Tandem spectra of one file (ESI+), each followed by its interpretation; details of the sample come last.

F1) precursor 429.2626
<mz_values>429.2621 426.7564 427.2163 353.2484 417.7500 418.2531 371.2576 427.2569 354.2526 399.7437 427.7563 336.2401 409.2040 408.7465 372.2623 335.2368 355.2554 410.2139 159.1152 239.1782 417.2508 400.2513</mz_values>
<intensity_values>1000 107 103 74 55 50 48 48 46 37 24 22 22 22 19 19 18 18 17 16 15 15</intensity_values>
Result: The ion is C24H38NaO5+. Retention 253 s.

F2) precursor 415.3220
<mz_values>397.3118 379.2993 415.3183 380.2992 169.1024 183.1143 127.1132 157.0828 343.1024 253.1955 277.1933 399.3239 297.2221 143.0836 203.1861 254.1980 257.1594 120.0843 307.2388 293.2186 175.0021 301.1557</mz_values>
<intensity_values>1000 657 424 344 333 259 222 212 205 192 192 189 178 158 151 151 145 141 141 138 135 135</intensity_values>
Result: The ion is C27H43O3+. Some main peaks are unassigned, so the spectrum may be mixed. Retention 257 s.

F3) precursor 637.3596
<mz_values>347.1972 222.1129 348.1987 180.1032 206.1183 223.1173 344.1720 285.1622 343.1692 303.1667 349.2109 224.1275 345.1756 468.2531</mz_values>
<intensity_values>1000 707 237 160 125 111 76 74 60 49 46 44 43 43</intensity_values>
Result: Tentative composition C32H54NaO11+. This scan alone may not settle the call. Some main peaks are unassigned, so the spectrum may be mixed. Retention 257 s.

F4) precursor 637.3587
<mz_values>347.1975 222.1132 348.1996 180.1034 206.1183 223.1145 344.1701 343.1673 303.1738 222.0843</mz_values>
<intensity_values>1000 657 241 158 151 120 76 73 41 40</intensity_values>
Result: Tentative composition C32H54NaO11+. This scan alone may not settle the call. Some main peaks are unassigned, so the spectrum may be mixed. Retention 258 s.

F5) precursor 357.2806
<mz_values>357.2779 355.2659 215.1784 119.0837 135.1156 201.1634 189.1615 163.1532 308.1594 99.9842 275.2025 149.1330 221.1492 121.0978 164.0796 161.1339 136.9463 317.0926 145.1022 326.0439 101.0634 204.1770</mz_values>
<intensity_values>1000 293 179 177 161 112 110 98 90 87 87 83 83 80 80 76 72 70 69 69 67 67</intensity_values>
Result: Tentative composition C24H37O2+. Retention 260 s.

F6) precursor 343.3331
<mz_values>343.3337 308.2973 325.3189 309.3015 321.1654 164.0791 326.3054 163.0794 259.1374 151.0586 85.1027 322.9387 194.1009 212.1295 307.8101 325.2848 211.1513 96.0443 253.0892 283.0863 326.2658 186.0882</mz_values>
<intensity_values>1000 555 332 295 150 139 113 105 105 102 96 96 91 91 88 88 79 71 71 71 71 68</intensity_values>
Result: Tentative composition C20H43N2O2+. Retention 263 s.

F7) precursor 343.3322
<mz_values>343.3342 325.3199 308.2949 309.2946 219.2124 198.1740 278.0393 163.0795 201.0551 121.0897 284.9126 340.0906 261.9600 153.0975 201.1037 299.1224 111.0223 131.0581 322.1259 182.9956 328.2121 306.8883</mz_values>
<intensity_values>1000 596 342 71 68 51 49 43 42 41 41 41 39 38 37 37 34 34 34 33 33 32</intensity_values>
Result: Losses from the precursor: H2O to 325.3199, H2O + NH3 to 308.2949. Candidate ion formulas, none certain: C20H43N2O2+ (score 0.75, explains 39%). The first would be C20H42N2O2 as [M+H]+. Assuming C20H43N2O2+: assigned ions: 325.3199 C20H41N2O+, 308.2949 C20H38NO+. Retention 264 s.

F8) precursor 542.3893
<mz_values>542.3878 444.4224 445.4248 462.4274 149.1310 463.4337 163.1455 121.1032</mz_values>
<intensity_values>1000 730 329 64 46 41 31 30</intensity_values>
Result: Ion C30H56NO5S+, likely [M+H]+ of C30H55NO5S; structure open. Likely class: Steroids and steroid derivatives. (p = 0.88). Retention 265 s.
Annotated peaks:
542.3878 C30H56NO5S+ precursor
462.4274 C30H56NO2+ (SO3 lost)
444.4224 C30H54NO+ (H2O4S lost)

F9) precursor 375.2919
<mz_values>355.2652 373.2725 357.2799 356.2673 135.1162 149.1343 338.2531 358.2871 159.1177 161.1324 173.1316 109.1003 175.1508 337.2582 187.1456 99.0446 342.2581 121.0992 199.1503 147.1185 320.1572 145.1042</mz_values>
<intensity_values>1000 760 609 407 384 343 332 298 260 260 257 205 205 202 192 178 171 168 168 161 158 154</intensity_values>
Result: The ion is C24H39O3+. Retention 265 s.

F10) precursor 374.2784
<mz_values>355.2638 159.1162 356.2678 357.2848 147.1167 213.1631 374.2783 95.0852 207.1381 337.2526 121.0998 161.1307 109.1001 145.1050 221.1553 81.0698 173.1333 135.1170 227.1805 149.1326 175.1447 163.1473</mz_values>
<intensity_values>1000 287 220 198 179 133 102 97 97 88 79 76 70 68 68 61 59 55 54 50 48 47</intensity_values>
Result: Small ions: 173.1333 C13H17+. Candidate ion formulas, none certain: C22H36N3O2+ (score 0.18, explains 86%). Retention 266 s.

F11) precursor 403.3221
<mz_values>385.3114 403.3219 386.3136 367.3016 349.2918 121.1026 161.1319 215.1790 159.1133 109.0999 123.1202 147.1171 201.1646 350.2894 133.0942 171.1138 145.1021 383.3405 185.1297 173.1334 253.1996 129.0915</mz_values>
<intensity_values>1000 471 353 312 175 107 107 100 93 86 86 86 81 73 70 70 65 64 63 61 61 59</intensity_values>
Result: Tentatively CC(CCC(O)CCO)C1CCC2C3C(O)CC4CC(O)CCC4(C)C3CC(O)C12C or a related isomer (C26H46O5, [M+H-2H2O]+). Likely class: Steroids and steroid derivatives. (p = 0.63). Retention 266 s.
Annotated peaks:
403.3219 C26H43O3+ precursor
385.3114 C26H41O2+ (H2O lost)
367.3016 C26H39O+ (2 H2O lost)
349.2918 C26H37+ (3 H2O lost)
215.1790 C16H23+ (C10H20O3 lost)
201.1646 C15H21+
173.1334 C13H17+
161.1319 C12H17+
147.1171 C11H15+
145.1021 C11H13+
129.0915 C7H13O2+
121.1026 C9H13+
109.0999 C8H13+

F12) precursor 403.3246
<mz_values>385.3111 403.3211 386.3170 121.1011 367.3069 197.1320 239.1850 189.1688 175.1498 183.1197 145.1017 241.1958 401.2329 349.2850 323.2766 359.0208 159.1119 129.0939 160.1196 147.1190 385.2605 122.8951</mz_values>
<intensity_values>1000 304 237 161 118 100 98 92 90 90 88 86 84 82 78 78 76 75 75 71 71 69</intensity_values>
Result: Tentative composition C26H43O3+. (p = 0.53). Retention 268 s.
Annotated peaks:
403.3211 C26H43O3+ precursor
385.3111 C26H41O2+ (H2O lost)
323.2766 C24H35+ (C2H8O3 lost)
241.1958 C18H25+ (C8H18O3 lost)
197.1320 C15H17+
175.1498 C13H19+
145.1017 C11H13+
121.1011 C9H13+

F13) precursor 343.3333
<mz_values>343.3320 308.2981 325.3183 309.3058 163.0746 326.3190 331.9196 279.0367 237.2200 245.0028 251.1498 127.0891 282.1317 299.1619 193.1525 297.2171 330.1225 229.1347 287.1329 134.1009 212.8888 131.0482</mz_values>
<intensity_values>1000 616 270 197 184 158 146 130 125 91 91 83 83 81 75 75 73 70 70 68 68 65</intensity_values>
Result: Losses from the precursor: H2O + NH3 to 308.2981. Retention 268 s.

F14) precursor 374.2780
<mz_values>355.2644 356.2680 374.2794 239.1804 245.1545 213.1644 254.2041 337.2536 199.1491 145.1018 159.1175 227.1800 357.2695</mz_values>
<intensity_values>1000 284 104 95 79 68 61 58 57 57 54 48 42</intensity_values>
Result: Candidate ion formulas, none certain: C22H36N3O2+ (score 0.56, explains 96%). The first would be C22H35N3O2 as [M+H]+. Assuming C22H36N3O2+: fragment formulas: 245.1545 C16H21O2+, 239.1804 C18H23+, 227.1800 C17H23+, 213.1644 C16H21+, 199.1491 C15H19+, 159.1175 C12H15+, 145.1018 C11H13+. Retention 272 s.

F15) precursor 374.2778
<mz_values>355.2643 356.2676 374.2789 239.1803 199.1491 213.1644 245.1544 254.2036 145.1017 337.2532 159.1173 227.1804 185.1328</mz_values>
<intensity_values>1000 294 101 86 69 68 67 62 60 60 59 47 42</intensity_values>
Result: Candidate ion formulas, none certain: C22H36N3O2+ (score 0.56, explains 97%). The first would be C22H35N3O2 as [M+H]+. Assuming C22H36N3O2+: fragment formulas: 245.1544 C16H21O2+, 239.1803 C18H23+, 227.1804 C17H23+, 213.1644 C16H21+, 199.1491 C15H19+, 185.1328 C14H17+, 159.1173 C12H15+, 145.1017 C11H13+. Retention 273 s.

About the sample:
Organism: Homo sapiens
MS platform: impact
This injection: material: feces; time: day 2; extract: ethanol-water (9:1); method: C18 reverse phase, ESI positive, Maxis Impact HD; clinical group: healthy
Title: Malawi Legume Study
Accession: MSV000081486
